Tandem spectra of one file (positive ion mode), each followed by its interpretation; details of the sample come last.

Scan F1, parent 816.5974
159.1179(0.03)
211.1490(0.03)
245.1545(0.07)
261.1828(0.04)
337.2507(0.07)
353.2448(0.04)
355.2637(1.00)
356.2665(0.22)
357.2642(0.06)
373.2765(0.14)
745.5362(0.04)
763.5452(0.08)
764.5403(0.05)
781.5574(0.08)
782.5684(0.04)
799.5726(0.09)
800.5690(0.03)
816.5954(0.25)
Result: Best ion formula, uncertain: C48H82NO9+. Estimated probability 0.72. tR 445 s.
Assigned peaks: m/z 245.1545 C16H21O2+; m/z 337.2507 C24H33O+; m/z 355.2637 C24H35O2+; m/z 357.2642 C20H37O5+; m/z 373.2765 C27H35N+•; m/z 745.5362 C48H73O6+; m/z 763.5452 C48H75O7+; m/z 764.5403 C47H74NO7+; m/z 781.5574 C48H77O8+; m/z 799.5726 C48H79O9+; m/z 816.5954 precursor
Ranked candidates for C48H78O9 [M+NH4]+: CC(CCC(=O)OC1CCC2(C)C(C1)CC(O)C1C2CC(O)C2(C)C(C(C)CCC(=O)O)CCC12)C1CCC2C3C(O)CC4CC(O)CCC4(C)C3CC(O)C12C: 0.26; CC(CCC(=O)OC(=O)CCC(C)C1CCC2C3C(O)CC4CC(O)CCC4(C)C3CC(O)C12C)C1CCC2C3C(O)CC4CC(O)CCC4(C)C3CC(O)C12C: 0.09; CC(CCC(=O)O)C1CCC2C3C(O)CC4CCCC(C5CC(O)CC6CC(O)C7C8CCC(C(C)CCC(=O)O)C8(C)C(O)CC7C65C)C4(C)C3CC(O)C12C: 0.06; not listed: 0.59

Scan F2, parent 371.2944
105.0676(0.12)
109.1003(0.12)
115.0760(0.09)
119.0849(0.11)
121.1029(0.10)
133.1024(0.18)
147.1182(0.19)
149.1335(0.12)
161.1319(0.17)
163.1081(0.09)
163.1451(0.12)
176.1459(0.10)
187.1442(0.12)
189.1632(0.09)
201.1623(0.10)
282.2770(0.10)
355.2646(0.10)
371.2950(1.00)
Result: The ion is C25H39O2+. A better scan would help confirm this. tR 452 s.

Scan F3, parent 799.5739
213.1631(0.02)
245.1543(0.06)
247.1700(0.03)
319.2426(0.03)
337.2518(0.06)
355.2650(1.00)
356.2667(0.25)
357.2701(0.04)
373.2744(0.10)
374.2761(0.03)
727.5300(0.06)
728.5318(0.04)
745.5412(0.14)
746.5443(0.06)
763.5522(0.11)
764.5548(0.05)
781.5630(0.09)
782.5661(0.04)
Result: Best ion formula, uncertain: C48H79O9+. tR 446 s.

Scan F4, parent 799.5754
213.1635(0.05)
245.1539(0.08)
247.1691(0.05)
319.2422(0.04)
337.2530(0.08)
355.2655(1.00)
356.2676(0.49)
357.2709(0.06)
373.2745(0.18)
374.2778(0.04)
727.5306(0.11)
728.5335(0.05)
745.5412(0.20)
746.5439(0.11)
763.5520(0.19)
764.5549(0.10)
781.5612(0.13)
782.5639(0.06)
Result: Best ion formula, uncertain: C48H79O9+. tR 447 s.

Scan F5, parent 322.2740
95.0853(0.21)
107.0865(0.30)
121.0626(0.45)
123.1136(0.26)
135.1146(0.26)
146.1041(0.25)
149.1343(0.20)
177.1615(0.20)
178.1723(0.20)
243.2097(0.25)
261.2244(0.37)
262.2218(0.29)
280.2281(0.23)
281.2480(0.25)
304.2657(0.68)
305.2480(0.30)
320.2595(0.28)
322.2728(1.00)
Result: The ion is C20H36NO2+. tR 447 s.

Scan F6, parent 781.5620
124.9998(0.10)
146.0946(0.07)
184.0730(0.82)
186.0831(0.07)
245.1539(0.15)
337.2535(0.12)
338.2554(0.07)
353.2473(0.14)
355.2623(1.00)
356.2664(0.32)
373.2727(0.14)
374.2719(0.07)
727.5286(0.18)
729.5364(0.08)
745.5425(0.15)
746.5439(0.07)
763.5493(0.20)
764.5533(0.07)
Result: Neutral losses: H2O to 763.5493, 2 H2O to 745.5425, 3 H2O to 727.5286. tR 446 s.

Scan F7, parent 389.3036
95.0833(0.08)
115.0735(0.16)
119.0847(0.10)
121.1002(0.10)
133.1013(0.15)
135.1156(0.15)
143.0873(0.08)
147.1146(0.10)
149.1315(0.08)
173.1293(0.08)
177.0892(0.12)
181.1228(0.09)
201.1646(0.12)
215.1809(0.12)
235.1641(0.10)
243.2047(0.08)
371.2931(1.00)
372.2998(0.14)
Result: C25H41O3+; most likely C25H40O3 as [M+H]+. No structure assigned. Likely class: Steroids and steroid derivatives. Estimated probability 0.80. tR 455 s.
Assigned peaks: m/z 119.0847 C9H11+; m/z 121.1002 C9H13+; m/z 133.1013 C10H13+; m/z 149.1315 C11H17+; m/z 181.1228 C11H17O2+; m/z 371.2931 C25H39O2+; m/z 372.2998 C25H40O2+•

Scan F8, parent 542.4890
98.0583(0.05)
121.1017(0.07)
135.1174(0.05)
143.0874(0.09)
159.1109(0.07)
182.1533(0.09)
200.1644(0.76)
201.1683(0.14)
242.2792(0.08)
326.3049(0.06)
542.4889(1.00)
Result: Best ion formula, uncertain: C31H64N3O4+. Estimated probability 0.58. tR 456 s.
Assigned peaks: m/z 121.1017 C9H13+; m/z 135.1174 C10H15+; m/z 182.1533 C11H20NO+; m/z 200.1644 C11H22NO2+; m/z 326.3049 C20H40NO2+; m/z 542.4889 precursor

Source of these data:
Species: Homo sapiens
Instrument: maXis
Study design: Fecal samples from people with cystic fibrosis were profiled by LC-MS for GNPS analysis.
Material: feces
Clinical group: cystic fibrosis
Study: CF Fecal study
Accession: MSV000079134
